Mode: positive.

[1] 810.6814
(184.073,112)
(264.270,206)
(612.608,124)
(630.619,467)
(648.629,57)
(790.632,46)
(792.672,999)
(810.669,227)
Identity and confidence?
A weak lead: HexCer 42:2;O2, C48H91NO8, [M+H]+. RT 7.9 min.
Assigned peaks: 184.073: C9H12O4+• | 264.270: C18H34N+ | 612.608: C42H78NO+ (loss of C6H14O7) | 630.619: C42H80NO2+ (loss of C6H12O6) | 648.629: C42H82NO3+ (loss of C6H10O5) | 792.672: C48H90NO7+ (loss of H2O)

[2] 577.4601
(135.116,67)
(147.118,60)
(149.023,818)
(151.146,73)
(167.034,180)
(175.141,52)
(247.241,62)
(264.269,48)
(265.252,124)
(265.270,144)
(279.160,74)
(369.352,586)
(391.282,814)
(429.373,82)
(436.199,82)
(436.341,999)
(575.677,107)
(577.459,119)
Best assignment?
Low-mass fragments fit 147.118 C11H15+, 135.116 C10H15+. RT 8.0 min.

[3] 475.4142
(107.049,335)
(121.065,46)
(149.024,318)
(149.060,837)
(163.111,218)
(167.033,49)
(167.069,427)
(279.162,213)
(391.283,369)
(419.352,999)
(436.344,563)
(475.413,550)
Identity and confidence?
[M+H]+ of C31H54O3; a weak lead is tetradecyl 3-(3,5-ditert-butyl-4-hydroxyphenyl)propanoate, CCCCCCCCCCCCCCOC(=O)CCc1cc(C(C)(C)C)c(O)c(C(C)(C)C)c1 or something close to it. RT 8.2 min.
Assigned peaks: 107.049: C7H7O+ | 121.065: C8H9O+ | 149.060: C9H9O2+ | 163.111: C11H15O+ | 419.352: C27H47O3+ (loss of C4H8) | 475.413: C31H55O3+ (precursor)
Structure candidates for C31H54O3 [M+H]+, most likely first: octadecyl 3-(3-tert-butyl-4-hydroxyphenyl)propanoate, CCCCCCCCCCCCCCCCCCOC(=O)CCc1ccc(O)c(C(C)(C)C)c1 0.30 | tetradecyl 3-(3,5-ditert-butyl-4-hydroxyphenyl)propanoate, CCCCCCCCCCCCCCOC(=O)CCc1cc(C(C)(C)C)c(O)c(C(C)(C)C)c1 0.19 | octadecan-2-yl 3-(3-tert-butyl-4-hydroxyphenyl)propanoate, CCCCCCCCCCCCCCCCC(C)OC(=O)CCc1ccc(O)c(C(C)(C)C)c1 0.04 | CC(C)CCCCCCCCCCCOC(=O)CCc1cc(C(C)(C)C)c(O)c(C(C)(C)C)c1 0.04 | octadecyl 3-(3-butan-2-yl-4-hydroxyphenyl)propanoate, CCCCCCCCCCCCCCCCCCOC(=O)CCc1ccc(O)c(C(C)CC)c1 0.03 | none of these 0.40

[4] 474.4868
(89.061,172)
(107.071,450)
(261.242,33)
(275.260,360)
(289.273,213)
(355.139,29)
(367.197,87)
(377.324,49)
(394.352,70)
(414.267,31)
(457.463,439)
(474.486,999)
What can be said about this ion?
Ion formula probably C29H64NO3+. RT 7.9 min.
Assigned peaks: 107.071: C4H11O3+ | 261.242: C15H33O3+ | 289.273: C17H37O3+ (loss of C12H27N) | 457.463: C29H61O3+ (loss of NH3) | 474.486: C29H64NO3+ (precursor)
Structure candidates for C29H60O3 [M+NH4]+, most likely first: 1-[2-(2-dodecoxyethoxy)ethoxy]tridecane, CCCCCCCCCCCCCOCCOCCOCCCCCCCCCCCC 0.43 | CCCCCCCCCCCCCCCCCCCCCCCCCOCCOCCO (in silico) 0.03 | none of these 0.54

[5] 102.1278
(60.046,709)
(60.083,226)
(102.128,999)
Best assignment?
Ion formula probably C6H16N+. RT 7.9 min.

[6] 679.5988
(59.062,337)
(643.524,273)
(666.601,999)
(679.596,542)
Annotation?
Reads as inorganic or metal-containing ion. RT 8.1 min.

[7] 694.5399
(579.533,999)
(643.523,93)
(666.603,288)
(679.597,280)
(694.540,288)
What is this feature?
Composition C37H77NO8P+; not identified further. RT 8.1 min.

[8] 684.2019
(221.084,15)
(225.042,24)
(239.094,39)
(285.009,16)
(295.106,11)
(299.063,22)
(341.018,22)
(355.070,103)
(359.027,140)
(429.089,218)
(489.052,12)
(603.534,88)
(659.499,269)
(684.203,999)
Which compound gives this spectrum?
Reads as siloxane background ion. A better scan would help confirm this. RT 8.1 min.

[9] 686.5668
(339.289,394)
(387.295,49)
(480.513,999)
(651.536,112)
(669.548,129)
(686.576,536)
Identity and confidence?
Ion formula probably C43H76NO5+. A better scan would help confirm this. RT 8.0 min.
Assigned peaks: 339.289: C21H39O3+ | 480.513: C32H66NO+ | 651.536: C43H71O4+ (loss of H2O + NH3) | 669.548: C43H73O5+ (loss of NH3) | 686.576: C43H76NO5+ (precursor)

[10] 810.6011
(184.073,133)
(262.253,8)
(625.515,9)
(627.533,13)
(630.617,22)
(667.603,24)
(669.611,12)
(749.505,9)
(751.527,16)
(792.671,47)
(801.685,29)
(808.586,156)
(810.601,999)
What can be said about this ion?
Composition C46H85NO8P+; not identified further. RT 8.1 min.

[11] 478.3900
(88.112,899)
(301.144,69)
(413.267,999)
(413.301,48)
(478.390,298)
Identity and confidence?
Ion formula probably C29H52NO4+. A better scan would help confirm this. RT 8.1 min.

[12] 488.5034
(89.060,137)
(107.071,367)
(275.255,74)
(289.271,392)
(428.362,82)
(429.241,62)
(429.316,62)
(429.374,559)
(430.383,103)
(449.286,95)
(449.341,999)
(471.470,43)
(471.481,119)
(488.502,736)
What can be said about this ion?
Ion formula probably C30H66NO3+. A better scan would help confirm this. RT 8.1 min.

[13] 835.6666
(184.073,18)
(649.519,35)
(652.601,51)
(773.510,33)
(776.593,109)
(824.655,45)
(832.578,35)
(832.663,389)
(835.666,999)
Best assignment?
Composition C47H93N2NaO6P+; not identified further. RT 8.0 min.

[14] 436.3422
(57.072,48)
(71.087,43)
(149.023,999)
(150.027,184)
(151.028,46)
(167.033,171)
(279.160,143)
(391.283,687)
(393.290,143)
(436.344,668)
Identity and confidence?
Likely formula C26H42O4 ([M+NH4]+, ion C26H46NO4+). Class: Benzene and substituted derivatives. RT 8.2 min.
Assigned peaks: 149.023: C8H5O3+ | 167.033: C8H7O4+ | 279.160: C16H23O4+ (loss of C10H23N) | 391.283: C24H39O4+ (loss of C2H7N) | 436.344: C26H46NO4+ (precursor)

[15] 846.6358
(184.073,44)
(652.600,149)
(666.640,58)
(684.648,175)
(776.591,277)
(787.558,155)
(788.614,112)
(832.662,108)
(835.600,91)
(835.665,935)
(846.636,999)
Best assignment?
Ion formula probably C48H90NNaO7P+. RT 8.1 min.

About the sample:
Species: Mus musculus
Sample: time: 10 months; treatment: maternal Mediterranean diet plus BPA; material: plasma
Title: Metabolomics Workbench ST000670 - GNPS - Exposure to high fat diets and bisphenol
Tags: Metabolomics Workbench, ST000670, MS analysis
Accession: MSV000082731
